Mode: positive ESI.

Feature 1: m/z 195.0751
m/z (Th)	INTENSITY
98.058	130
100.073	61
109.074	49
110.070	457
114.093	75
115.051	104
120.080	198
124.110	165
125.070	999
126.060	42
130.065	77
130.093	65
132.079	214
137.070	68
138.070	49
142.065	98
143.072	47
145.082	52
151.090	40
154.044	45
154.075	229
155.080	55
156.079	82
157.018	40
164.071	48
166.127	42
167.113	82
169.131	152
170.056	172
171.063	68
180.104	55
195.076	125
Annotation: Ion formula C9H11N2O3+; adduct and structure open. A better scan would help confirm this. Eluted at 2.0 min.

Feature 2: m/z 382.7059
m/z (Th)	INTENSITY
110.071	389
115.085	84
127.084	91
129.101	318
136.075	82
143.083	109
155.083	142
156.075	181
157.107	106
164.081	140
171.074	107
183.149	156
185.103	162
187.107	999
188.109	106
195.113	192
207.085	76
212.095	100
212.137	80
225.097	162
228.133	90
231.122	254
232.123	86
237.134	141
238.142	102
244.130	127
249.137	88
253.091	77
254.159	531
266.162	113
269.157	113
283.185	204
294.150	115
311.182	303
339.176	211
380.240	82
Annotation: Small ions: 157.107 C6H13N4O+, 115.085 C5H11N2O+, 110.071 C5H8N3+. Eluted at 2.1 min.

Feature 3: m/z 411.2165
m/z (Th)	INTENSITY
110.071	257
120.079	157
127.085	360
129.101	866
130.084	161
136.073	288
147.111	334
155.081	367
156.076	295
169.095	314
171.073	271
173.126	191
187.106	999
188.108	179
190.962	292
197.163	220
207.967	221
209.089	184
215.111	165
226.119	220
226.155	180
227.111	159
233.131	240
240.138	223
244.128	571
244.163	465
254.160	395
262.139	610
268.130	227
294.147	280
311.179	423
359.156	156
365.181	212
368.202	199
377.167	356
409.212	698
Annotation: Not annotated. Eluted at 2.1 min.

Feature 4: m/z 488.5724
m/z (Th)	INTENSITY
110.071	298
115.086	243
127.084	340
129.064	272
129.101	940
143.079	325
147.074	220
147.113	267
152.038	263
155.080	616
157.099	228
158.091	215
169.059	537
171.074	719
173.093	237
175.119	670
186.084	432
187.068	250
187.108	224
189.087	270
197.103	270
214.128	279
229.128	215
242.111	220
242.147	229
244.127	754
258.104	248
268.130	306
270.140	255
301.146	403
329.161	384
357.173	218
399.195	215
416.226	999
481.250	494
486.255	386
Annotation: Small ions: 158.091 C6H12N3O2+, 115.086 C5H11N2O+. Eluted at 2.1 min.

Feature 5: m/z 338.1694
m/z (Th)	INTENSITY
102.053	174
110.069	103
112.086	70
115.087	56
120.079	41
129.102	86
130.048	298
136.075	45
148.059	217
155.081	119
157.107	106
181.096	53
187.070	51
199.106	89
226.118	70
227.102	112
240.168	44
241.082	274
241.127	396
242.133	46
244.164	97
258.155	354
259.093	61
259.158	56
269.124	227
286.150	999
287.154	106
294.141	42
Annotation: Small ions: 157.107 C6H13N4O+, 115.087 C5H11N2O+. Eluted at 2.2 min.

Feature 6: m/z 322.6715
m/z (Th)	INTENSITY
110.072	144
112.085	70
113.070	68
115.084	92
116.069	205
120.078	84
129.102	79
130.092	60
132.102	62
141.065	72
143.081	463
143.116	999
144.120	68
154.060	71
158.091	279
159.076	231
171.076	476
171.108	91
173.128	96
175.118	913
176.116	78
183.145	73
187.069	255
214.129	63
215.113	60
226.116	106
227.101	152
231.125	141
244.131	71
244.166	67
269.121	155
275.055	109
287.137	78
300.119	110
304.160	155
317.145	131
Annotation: Small ions: 113.070 C5H9N2O+. Eluted at 2.2 min.

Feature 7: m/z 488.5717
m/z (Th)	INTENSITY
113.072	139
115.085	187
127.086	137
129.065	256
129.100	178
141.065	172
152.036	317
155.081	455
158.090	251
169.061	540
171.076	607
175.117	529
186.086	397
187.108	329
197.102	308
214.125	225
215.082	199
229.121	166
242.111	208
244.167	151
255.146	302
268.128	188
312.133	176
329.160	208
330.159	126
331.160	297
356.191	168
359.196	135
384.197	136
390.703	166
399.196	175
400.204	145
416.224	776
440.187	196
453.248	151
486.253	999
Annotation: Small ions: 171.076 C7H11N2O3+, 141.065 C6H9N2O2+, 129.065 C5H9N2O2+. Eluted at 2.3 min.

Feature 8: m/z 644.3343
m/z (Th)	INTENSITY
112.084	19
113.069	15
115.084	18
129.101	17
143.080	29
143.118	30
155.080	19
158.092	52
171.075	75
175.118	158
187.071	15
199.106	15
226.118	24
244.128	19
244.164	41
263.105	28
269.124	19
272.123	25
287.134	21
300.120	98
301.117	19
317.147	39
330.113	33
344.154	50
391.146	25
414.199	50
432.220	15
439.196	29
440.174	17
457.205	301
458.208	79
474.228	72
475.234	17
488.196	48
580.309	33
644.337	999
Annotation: Ion C26H46N9O10+, likely [M+H]+ of C26H45N9O10; structure open. Confidence 0.80. Eluted at 2.3 min.
Peak formulas, by exact mass: 129.101 = C6H13N2O+ | 143.118 = C7H15N2O+ | 155.080 = C7H11N2O2+ | 158.092 = C6H12N3O2+ | 171.075 = C7H11N2O3+ | 175.118 = C6H15N4O2+ | 187.071 = C7H11N2O4+ | 226.118 = C10H16N3O3+ | 244.164 = C11H22N3O3+ | 300.120 = C13H14N7O2+ | 414.199 = C17H28N5O7+ | 474.228 = C18H32N7O8+ | 488.196 = C19H30N5O10+ | 644.337 = precursor

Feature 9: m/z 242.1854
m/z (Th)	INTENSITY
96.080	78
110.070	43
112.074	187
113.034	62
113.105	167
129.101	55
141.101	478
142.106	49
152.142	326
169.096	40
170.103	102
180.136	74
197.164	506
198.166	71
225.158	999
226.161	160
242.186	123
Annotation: Ion C12H24N3O2+, likely [M+H]+ of C12H23N3O2; structure open. Confidence 0.85. Eluted at 2.4 min.
Peak formulas, by exact mass: 96.080 = C6H10N+ | 110.070 = C5H8N3+ | 113.034 = C4H5N2O2+ | 129.101 = C6H13N2O+ | 141.101 = C7H13N2O+ | 169.096 = C8H13N2O2+ loss of C4H11N | 197.164 = C11H21N2O+ loss of CH3NO | 225.158 = C12H21N2O2+ loss of NH3 | 242.186 = precursor
Ranked candidates for C12H23N3O2 [M+H]+: 25% 3-(4-aminobutyl)-6-(2-methylpropyl)piperazine-2,5-dione, CC(C)CC1NC(=O)C(CCCCN)NC1=O | 6% 3-(4-aminobutyl)-6-[(2S)-butan-2-yl]piperazine-2,5-dione, CCC(C)C1NC(=O)C(CCCCN)NC1=O (in silico) | 69% other

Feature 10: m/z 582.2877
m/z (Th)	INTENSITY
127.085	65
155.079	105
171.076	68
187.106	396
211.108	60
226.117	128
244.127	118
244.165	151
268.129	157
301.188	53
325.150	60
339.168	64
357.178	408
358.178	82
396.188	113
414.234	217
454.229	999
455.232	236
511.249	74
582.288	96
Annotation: Ion C25H40N7O9+, likely [M+H]+ of C25H39N7O9; structure open. Confidence 0.76. Eluted at 2.5 min.
Peak formulas, by exact mass: 127.085 = C6H11N2O+ | 155.079 = C5H9N5O+• | 171.076 = C7H11N2O3+ | 244.165 = C11H22N3O3+ | 339.168 = C20H23N2O3+ | 396.188 = C17H26N5O6+ | 414.234 = C18H32N5O6+ | 454.229 = C20H32N5O7+ | 511.249 = C22H35N6O8+ loss of C3H5NO | 582.288 = precursor
Ranked candidates for C25H39N7O9 [M+H]+: 16% CC(N)C(=O)NCC(=O)N1CCCC1C(=O)N1CC(O)CC1C(=O)NCC(=O)N1CCCC1C(=O)NC(C)C(=O)O (in silico) | 84% other

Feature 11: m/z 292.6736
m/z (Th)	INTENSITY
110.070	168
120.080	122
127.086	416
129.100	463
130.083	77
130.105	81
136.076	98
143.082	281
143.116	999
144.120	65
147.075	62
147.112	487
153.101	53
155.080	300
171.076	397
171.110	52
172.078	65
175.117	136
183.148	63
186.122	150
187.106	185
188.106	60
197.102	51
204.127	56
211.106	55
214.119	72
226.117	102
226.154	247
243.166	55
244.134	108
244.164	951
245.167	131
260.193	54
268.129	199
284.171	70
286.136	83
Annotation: No confident match or formula. Eluted at 2.5 min.

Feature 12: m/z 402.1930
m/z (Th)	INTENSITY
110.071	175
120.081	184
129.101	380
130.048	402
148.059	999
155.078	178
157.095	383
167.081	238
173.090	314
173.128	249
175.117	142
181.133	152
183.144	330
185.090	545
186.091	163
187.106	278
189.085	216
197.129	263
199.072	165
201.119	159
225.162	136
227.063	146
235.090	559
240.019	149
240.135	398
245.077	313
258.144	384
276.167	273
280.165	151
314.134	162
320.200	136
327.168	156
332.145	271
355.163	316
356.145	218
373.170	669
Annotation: Small ions: 120.081 C8H10N+. Eluted at 2.7 min.

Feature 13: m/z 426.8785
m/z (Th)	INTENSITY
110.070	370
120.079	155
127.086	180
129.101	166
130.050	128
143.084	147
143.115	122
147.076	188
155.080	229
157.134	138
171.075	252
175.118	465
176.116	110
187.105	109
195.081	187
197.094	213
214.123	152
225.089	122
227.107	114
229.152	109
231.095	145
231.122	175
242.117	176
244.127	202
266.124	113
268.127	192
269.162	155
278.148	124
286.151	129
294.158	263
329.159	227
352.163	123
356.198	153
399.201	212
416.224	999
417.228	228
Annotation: Small ions: 171.075 C7H11N2O3+, 157.134 C8H17N2O+, 147.076 C5H11N2O3+, 130.050 C5H8NO3+, 127.086 C6H11N2O+. Eluted at 2.7 min.

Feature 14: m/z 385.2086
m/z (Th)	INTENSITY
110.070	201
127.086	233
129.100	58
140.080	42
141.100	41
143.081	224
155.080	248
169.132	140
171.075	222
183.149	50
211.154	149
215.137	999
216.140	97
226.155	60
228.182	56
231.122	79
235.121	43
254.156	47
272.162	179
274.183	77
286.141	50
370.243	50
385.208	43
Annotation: Tentative composition C17H29N4O6+. Confidence 0.56. Eluted at 2.8 min.
Peak formulas, by exact mass: 127.086 = C6H11N2O+ | 143.081 = C6H11N2O2+ | 155.080 = C7H11N2O2+ | 169.132 = C9H17N2O+ | 171.075 = C7H11N2O3+ | 183.149 = C10H19N2O+ | 211.154 = C10H19N4O+ | 215.137 = C10H19N2O3+ | 226.155 = C11H20N3O2+ | 231.122 = C11H19O5+ | 235.121 = C16H15N2+ | 385.208 = precursor

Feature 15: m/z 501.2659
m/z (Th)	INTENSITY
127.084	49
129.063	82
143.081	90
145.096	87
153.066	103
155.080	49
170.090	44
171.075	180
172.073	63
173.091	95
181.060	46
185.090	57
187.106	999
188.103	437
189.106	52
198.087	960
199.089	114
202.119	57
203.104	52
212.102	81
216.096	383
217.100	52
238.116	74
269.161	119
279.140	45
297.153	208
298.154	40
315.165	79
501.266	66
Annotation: Tentative composition C21H37N6O8+. Confidence 0.55. Eluted at 2.8 min.
Peak formulas, by exact mass: 143.081 = C6H11N2O2+ | 153.066 = C7H9N2O2+ | 181.060 = C8H9N2O3+ | 188.103 = C7H14N3O3+ | 198.087 = C8H12N3O3+ | 202.119 = C8H16N3O3+ | 203.104 = C9H11N6+ | 212.102 = C9H14N3O3+ | 216.096 = C8H14N3O4+ | 269.161 = C12H21N4O3+ | 279.140 = C8H19N6O5+ | 315.165 = C13H23N4O5+ | 501.266 = precursor

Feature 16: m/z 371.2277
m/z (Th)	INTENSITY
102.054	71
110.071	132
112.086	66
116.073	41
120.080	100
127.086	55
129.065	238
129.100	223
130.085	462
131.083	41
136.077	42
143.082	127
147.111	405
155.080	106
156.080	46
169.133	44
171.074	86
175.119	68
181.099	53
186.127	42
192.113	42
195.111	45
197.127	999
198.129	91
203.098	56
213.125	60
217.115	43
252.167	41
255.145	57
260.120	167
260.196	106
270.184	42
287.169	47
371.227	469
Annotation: Ion C17H31N4O5+, likely [M+H]+ of C17H30N4O5; structure open. Confidence 0.83. Eluted at 2.8 min.
Peak formulas, by exact mass: 102.054 = C4H8NO2+ | 110.071 = C5H8N3+ | 112.086 = C5H10N3+ | 120.080 = C8H10N+ | 127.086 = C6H11N2O+ | 129.065 = C5H9N2O2+ | 130.085 = C6H12NO2+ | 143.082 = C6H11N2O2+ | 147.111 = C6H15N2O2+ | 155.080 = C7H11N2O2+ | 156.080 = C11H10N+ | 169.133 = C9H17N2O+ | 175.119 = C6H15N4O2+ | 186.127 = C13H16N+ | 192.113 = C10H14N3O+ | 197.127 = C10H17N2O2+ | 255.145 = C11H19N4O3+ | 260.196 = C12H26N3O3+ | 371.227 = precursor
Ranked candidates for C17H30N4O5 [M+H]+: 12% Pyroglutamylisoleucyllysine, CCC(C)C(NC(=O)C1CCC(=O)N1)C(=O)NC(CCCCN)C(=O)O | 11% PyroGlu-Leu-Lys, CC(C)CC(NC(=O)C1CCC(=O)N1)C(=O)NC(CCCCN)C(=O)O | 77% other

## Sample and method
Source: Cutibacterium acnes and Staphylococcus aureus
Instrument: maXis
Sample: strain: KPA171202 and JE2; material: culture supernatant XAD16 extract; setting: anaerobic culture; method: C18 reversed phase, ESI positive, maXis Q-TOF; medium: BHI liquid medium; treatment: coculture
Dataset: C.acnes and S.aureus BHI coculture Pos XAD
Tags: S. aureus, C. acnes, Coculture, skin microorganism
